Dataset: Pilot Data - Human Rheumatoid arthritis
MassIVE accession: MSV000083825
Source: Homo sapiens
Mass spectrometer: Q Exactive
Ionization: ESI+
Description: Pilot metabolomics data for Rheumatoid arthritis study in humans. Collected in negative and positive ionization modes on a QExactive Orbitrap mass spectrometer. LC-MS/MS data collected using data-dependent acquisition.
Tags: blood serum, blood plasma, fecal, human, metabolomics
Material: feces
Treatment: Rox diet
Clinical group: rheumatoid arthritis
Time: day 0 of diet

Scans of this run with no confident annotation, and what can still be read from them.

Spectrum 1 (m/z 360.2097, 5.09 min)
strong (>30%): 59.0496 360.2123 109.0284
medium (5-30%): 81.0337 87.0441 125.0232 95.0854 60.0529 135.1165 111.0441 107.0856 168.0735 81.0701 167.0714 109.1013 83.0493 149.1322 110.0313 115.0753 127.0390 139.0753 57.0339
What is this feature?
Best ion formula, uncertain: C18H31O7+. What was isolated is the M+1 isotope of that ion. Estimated probability 0.82.

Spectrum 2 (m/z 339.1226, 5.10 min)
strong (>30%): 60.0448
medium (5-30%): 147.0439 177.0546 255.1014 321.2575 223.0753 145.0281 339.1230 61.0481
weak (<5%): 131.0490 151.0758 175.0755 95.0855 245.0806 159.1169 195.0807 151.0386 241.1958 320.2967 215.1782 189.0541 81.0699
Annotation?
Best ion formula, uncertain: C20H19O5+. This spectrum alone may not be enough to confirm it. Much of the strong signal is not assigned to this ion.

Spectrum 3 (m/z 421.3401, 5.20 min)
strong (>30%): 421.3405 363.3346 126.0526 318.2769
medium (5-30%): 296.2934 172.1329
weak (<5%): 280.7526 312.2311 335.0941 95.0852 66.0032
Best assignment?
[M+Na]+ of C23H46N2O3; probably pendecamaine, CCCCCCCCCCCCCCCC(=O)NCCC[N+](C)(C)CC(=O)[O-] or a near isomer. Estimated probability 0.77.
Ranked candidates for C23H46N2O3 [M+Na]+: pendecamaine, CCCCCCCCCCCCCCCC(=O)NCCC[N+](C)(C)CC(=O)[O-], p=0.77; not listed, p=0.23
Peaks: 95.0852: C7H11+; 126.0526: C4H9NNaO2+; 172.1329: C9H18NO2+; 318.2769: C19H37NNaO+; 363.3346: C21H44N2NaO+; 421.3405: C23H46N2NaO3+ (precursor)

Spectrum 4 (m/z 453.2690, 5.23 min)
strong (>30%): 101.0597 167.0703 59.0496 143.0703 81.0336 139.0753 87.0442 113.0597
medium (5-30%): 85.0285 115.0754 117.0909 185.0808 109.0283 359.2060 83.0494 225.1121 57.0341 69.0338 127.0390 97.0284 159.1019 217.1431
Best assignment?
C21H41O10+; most likely C21H40O10 as [M+H]+. No structure assigned. Estimated probability 0.77.
Peaks: 57.0341: C3H5O+; 59.0496: C3H7O+; 69.0338: C4H5O+; 81.0336: C5H5O+; 83.0494: C5H7O+; 85.0285: C4H5O2+; 87.0442: C4H7O2+; 97.0284: C5H5O2+; 101.0597: C5H9O2+; 109.0283: C6H5O2+; 113.0597: C6H9O2+; 115.0754: C6H11O2+; 117.0909: C6H13O2+; 127.0390: C6H7O3+; 139.0753: C8H11O2+; 143.0703: C7H11O3+; 159.1019: C8H15O3+; 167.0703: C9H11O3+; 185.0808: C9H13O4+; 217.1431: C11H21O4+; 225.1121: C12H17O4+; 359.2060: C18H31O7+

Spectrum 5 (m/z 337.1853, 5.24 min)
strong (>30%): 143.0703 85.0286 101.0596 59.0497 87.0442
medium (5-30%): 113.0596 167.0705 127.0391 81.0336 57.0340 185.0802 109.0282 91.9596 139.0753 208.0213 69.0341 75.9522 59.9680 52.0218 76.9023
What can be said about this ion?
Tentative formulas, best first: C15H29O8+, score 0.79. If right, neutral C15H28O8, [M+H]+. Under C15H29O8+: main product ions: 185.0802 C9H13O4+, 167.0705 C9H11O3+, 143.0703 C7H11O3+, 139.0753 C8H11O2+, 127.0391 C6H7O3+, 113.0596 C6H9O2+, 109.0282 C6H5O2+, 101.0596 C5H9O2+, 87.0442 C4H7O2+, 85.0286 C4H5O2+, 81.0336 C5H5O+, 69.0341 C4H5O+, 59.0497 C3H7O+, 57.0340 C3H5O+.

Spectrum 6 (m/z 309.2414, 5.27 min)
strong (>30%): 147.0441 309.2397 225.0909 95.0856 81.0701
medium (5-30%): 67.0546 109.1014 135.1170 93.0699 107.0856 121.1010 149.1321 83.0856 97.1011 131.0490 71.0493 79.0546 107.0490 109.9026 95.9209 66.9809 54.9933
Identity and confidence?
By mass alone: 149.1321 C11H17+, 135.1170 C10H15+, 121.1010 C9H13+, 109.1014 C8H13+, 107.0856 C8H11+, 107.0490 C7H7O+, 97.1011 C7H13+, 95.0856 C7H11+, 93.0699 C7H9+, 83.0856 C6H11+, 81.0701 C6H9+, 79.0546 C6H7+, 71.0493 C4H7O+, 67.0546 C5H7+.

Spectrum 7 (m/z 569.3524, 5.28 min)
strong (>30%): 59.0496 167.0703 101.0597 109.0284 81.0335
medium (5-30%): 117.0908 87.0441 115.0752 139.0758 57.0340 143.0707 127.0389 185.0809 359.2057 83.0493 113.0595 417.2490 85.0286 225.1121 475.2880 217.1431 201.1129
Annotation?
C27H53O12+; most likely C27H52O12 as [M+H]+. No structure assigned. Estimated probability 0.71.
Peaks: 57.0340: C3H5O+; 59.0496: C3H7O+; 81.0335: C5H5O+; 83.0493: C5H7O+; 85.0286: C4H5O2+; 87.0441: C4H7O2+; 101.0597: C5H9O2+; 109.0284: C6H5O2+; 113.0595: C6H9O2+; 115.0752: C6H11O2+; 117.0908: C6H13O2+; 127.0389: C6H7O3+; 139.0758: C8H11O2+; 143.0707: C7H11O3+; 167.0703: C9H11O3+; 185.0809: C9H13O4+; 201.1129: C10H17O4+; 217.1431: C11H21O4+; 225.1121: C12H17O4+

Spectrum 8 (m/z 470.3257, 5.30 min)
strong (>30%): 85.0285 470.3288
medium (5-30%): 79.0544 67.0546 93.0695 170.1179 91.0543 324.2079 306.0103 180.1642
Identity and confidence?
Likely the lipid CAR 22:6;O (C29H45NO5, [M+H-H2O]+). Estimated probability 0.73.
Peaks: 67.0546: C5H7+; 79.0544: C6H7+; 85.0285: C4H5O2+; 91.0543: C7H7+; 93.0695: C7H9+; 170.1179: C9H16NO2+; 470.3288: C29H44NO4+ (precursor)

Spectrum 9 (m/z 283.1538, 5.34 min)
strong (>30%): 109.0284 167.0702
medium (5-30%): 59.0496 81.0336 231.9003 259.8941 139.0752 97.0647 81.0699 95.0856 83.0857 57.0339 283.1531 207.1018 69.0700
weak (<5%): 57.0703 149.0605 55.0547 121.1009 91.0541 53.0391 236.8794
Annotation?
Best ion formula, uncertain: C15H23O5+. Another ion of the same compound would help confirm this. Estimated probability 0.78.
Peaks: 53.0391: C4H5+; 55.0547: C4H7+; 57.0339: C3H5O+; 57.0703: C4H9+; 59.0496: C3H7O+; 69.0700: C5H9+; 81.0336: C5H5O+; 81.0699: C6H9+; 83.0857: C6H11+; 91.0541: C7H7+; 95.0856: C7H11+; 97.0647: C6H9O+; 109.0284: C6H5O2+; 121.1009: C9H13+; 139.0752: C8H11O2+; 149.0605: C9H9O2+; 167.0702: C9H11O3+; 207.1018: C12H15O3+; 283.1531: C15H23O5+ (precursor)

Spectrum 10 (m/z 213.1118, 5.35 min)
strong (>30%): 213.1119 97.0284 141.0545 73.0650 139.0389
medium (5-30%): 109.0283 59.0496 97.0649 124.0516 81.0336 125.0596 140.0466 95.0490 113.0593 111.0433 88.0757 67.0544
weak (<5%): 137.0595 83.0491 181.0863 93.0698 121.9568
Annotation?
C11H17O4+; most likely C11H16O4 as [M+H]+. No structure assigned. Estimated probability 0.81.
Peaks: 59.0496: C3H7O+; 67.0544: C5H7+; 73.0650: C4H9O+; 81.0336: C5H5O+; 83.0491: C5H7O+; 95.0490: C6H7O+; 97.0284: C5H5O2+; 97.0649: C6H9O+; 109.0283: C6H5O2+; 111.0433: C6H7O2+; 113.0593: C6H9O2+; 124.0516: C7H8O2+•; 125.0596: C7H9O2+; 137.0595: C8H9O2+; 139.0389: C7H7O3+; 141.0545: C7H9O3+; 213.1119: C11H17O4+ (precursor)

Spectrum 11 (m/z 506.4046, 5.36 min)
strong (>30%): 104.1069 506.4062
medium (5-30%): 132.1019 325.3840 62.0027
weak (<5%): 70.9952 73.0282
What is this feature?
Tentative formulas, best first: C27H56NO7+, score 0.90. Under C27H56NO7+: fragments: 325.3840 C23H49+, 73.0282 C3H5O2+.

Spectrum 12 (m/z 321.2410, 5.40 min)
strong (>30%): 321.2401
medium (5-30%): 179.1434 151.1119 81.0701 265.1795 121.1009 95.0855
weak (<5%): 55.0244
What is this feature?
Neutral losses: C4H8 to 265.1795. Tentative formulas, best first: C20H33O3+, score 0.50. Under C20H33O3+: assigned ions: 265.1795 C16H25O3+, 179.1434 C12H19O+, 151.1119 C10H15O+, 121.1009 C9H13+, 95.0855 C7H11+, 81.0701 C6H9+.

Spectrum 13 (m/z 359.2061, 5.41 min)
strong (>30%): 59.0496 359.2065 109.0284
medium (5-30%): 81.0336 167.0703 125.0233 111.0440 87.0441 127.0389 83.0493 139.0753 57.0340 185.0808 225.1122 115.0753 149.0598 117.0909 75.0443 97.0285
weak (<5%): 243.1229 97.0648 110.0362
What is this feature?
C18H31O7+; most likely C18H30O7 as [M+H]+. No structure assigned. Estimated probability 0.80.
Peaks: 57.0340: C3H5O+; 59.0496: C3H7O+; 75.0443: C3H7O2+; 81.0336: C5H5O+; 83.0493: C5H7O+; 87.0441: C4H7O2+; 97.0285: C5H5O2+; 97.0648: C6H9O+; 109.0284: C6H5O2+; 111.0440: C6H7O2+; 115.0753: C6H11O2+; 117.0909: C6H13O2+; 125.0233: C6H5O3+; 127.0389: C6H7O3+; 139.0753: C8H11O2+; 149.0598: C9H9O2+; 167.0703: C9H11O3+; 185.0808: C9H13O4+; 225.1122: C12H17O4+; 243.1229: C12H19O5+; 359.2065: C18H31O7+ (precursor)

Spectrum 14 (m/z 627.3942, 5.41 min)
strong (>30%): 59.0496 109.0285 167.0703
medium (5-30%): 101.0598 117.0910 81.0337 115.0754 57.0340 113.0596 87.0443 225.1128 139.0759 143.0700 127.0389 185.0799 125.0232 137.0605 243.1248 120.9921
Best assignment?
Tentative formulas, best first: C30H59O13+, score 0.84. If right, neutral C30H58O13, [M+H]+. Under C30H59O13+: fragments: 225.1128 C12H17O4+, 185.0799 C9H13O4+, 167.0703 C9H11O3+, 143.0700 C7H11O3+, 139.0759 C8H11O2+, 137.0605 C8H9O2+, 127.0389 C6H7O3+, 125.0232 C6H5O3+, 117.0910 C6H13O2+, 115.0754 C6H11O2+, 113.0596 C6H9O2+, 109.0285 C6H5O2+, 101.0598 C5H9O2+, 87.0443 C4H7O2+, 81.0337 C5H5O+, 59.0496 C3H7O+, 57.0340 C3H5O+.

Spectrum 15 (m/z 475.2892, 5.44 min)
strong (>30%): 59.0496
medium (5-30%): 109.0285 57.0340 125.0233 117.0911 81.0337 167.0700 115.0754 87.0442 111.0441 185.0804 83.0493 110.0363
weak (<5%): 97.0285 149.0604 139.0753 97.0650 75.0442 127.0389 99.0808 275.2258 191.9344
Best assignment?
Tentative formulas, best first: C24H43O9+, score 0.76. If right, neutral C24H42O9, [M+H]+. Under C24H43O9+: assigned ions: 185.0804 C9H13O4+, 167.0700 C9H11O3+, 149.0604 C9H9O2+, 125.0233 C6H5O3+, 117.0911 C6H13O2+, 115.0754 C6H11O2+, 111.0441 C6H7O2+, 109.0285 C6H5O2+, 97.0285 C5H5O2+, 87.0442 C4H7O2+, 83.0493 C5H7O+, 81.0337 C5H5O+, 59.0496 C3H7O+, 57.0340 C3H5O+.

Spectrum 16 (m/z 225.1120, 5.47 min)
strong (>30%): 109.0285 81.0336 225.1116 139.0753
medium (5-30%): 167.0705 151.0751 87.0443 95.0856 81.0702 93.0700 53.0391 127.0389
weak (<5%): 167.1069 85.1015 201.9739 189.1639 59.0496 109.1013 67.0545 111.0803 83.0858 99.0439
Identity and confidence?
C12H17O4+; most likely C12H16O4 as [M+H]+. No structure assigned. Estimated probability 0.84.
Peaks: 53.0391: C4H5+; 81.0336: C5H5O+; 81.0702: C6H9+; 85.1015: C6H13+; 87.0443: C4H7O2+; 93.0700: C7H9+; 95.0856: C7H11+; 109.0285: C6H5O2+; 127.0389: C6H7O3+; 139.0753: C8H11O2+; 151.0751: C9H11O2+; 167.0705: C9H11O3+; 167.1069: C10H15O2+; 225.1116: C12H17O4+ (precursor)

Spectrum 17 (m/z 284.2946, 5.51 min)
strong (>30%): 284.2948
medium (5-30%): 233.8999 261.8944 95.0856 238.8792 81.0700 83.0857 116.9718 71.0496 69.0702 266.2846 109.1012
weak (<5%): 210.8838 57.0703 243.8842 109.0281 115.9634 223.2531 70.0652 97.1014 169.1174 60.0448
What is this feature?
C18H38NO+; most likely C18H37NO as [M+H]+. No structure assigned.

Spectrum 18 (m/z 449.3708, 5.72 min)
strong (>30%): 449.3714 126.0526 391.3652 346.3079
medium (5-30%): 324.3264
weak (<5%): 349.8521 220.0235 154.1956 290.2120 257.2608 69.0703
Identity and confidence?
Tentatively carboxymethyl-dimethyl-[3-(octadecanoylamino)propyl]azanium, CCCCCCCCCCCCCCCCCC(=O)NCCC[N+](C)(C)CC(=O)[O-] or a related isomer (C25H50N2O3, [M+Na]+). Estimated probability 0.57.
Ranked candidates for C25H50N2O3 [M+Na]+: carboxymethyl-dimethyl-[3-(octadecanoylamino)propyl]azanium, CCCCCCCCCCCCCCCCCC(=O)NCCC[N+](C)(C)CC(=O)[O-], p=0.57; not listed, p=0.43
Peaks: 69.0703: C5H9+; 126.0526: C4H9NNaO2+; 324.3264: C21H42NO+; 346.3079: C21H41NNaO+; 391.3652: C23H48N2NaO+; 449.3714: C25H50N2NaO3+ (precursor)

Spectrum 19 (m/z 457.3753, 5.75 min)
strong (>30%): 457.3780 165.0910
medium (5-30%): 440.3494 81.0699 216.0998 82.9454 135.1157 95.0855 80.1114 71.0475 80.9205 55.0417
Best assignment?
Neutral losses: NH3 to 440.3494. Tentative formulas, best first: C24H49N4O4+, score 0.82. If right, neutral C24H48N4O4, [M+H]+. Under C24H49N4O4+: peaks explained: 440.3494 C24H46N3O4+, 165.0910 C10H13O2+, 95.0855 C7H11+, 81.0699 C6H9+.

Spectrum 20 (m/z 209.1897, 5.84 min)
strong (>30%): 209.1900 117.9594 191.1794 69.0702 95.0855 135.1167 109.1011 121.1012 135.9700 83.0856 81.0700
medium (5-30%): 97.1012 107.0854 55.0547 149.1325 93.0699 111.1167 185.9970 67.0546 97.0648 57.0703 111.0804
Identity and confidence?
The ion is C14H25O+. Estimated probability 1.00.
Peaks: 55.0547: C4H7+; 57.0703: C4H9+; 67.0546: C5H7+; 69.0702: C5H9+; 81.0700: C6H9+; 83.0856: C6H11+; 93.0699: C7H9+; 95.0855: C7H11+; 97.0648: C6H9O+; 97.1012: C7H13+; 107.0854: C8H11+; 109.1011: C8H13+; 111.0804: C7H11O+; 111.1167: C8H15+; 121.1012: C9H13+; 135.1167: C10H15+; 149.1325: C11H17+; 191.1794: C14H23+; 209.1900: C14H25O+ (precursor)

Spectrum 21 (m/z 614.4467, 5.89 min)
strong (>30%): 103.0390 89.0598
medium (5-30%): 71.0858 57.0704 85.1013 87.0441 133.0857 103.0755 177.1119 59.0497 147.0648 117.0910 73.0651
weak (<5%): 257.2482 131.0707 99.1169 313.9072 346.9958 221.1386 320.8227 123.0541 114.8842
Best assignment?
[M+NH4]+ of C30H60O11; probably CCCCCCCCCCCCOCCOCCOCCOCCOCCOCCOCCOCCOCC(=O)O or a near isomer. Class: Carboxylic acids and derivatives. Estimated probability 0.73.
Ranked candidates for C30H60O11 [M+NH4]+: CCCCCCCCCCCCOCCOCCOCCOCCOCCOCCOCCOCCOCC(=O)O, p=0.73; not listed, p=0.27
Peaks: 57.0704: C4H9+; 59.0497: C3H7O+; 71.0858: C5H11+; 73.0651: C4H9O+; 85.1013: C6H13+; 87.0441: C4H7O2+; 89.0598: C4H9O2+; 99.1169: C7H15+; 103.0390: C4H7O3+; 103.0755: C5H11O2+; 117.0910: C6H13O2+; 131.0707: C6H11O3+; 133.0857: C6H13O3+; 147.0648: C6H11O4+; 177.1119: C8H17O4+; 221.1386: C10H21O5+; 257.2482: C16H33O2+

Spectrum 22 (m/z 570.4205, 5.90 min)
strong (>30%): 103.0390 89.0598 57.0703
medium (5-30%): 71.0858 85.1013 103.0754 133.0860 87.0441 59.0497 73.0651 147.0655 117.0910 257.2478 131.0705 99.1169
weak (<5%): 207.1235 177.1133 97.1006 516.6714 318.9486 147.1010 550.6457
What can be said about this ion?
Tentatively CCCCCCCCCCCCOCCOCCOCCOCCOCCOCCOCCOCC(=O)O or a related isomer (C28H56O10, [M+NH4]+). Estimated probability 0.54.
Ranked candidates for C28H56O10 [M+NH4]+: CCCCCCCCCCCCOCCOCCOCCOCCOCCOCCOCCOCC(=O)O, p=0.54; not listed, p=0.46
Peaks: 57.0703: C4H9+; 59.0497: C3H7O+; 71.0858: C5H11+; 73.0651: C4H9O+; 85.1013: C6H13+; 87.0441: C4H7O2+; 89.0598: C4H9O2+; 99.1169: C7H15+; 103.0390: C4H7O3+; 103.0754: C5H11O2+; 117.0910: C6H13O2+; 131.0705: C6H11O3+; 133.0860: C6H13O3+; 147.0655: C6H11O4+; 207.1235: C9H19O5+; 257.2478: C16H33O2+
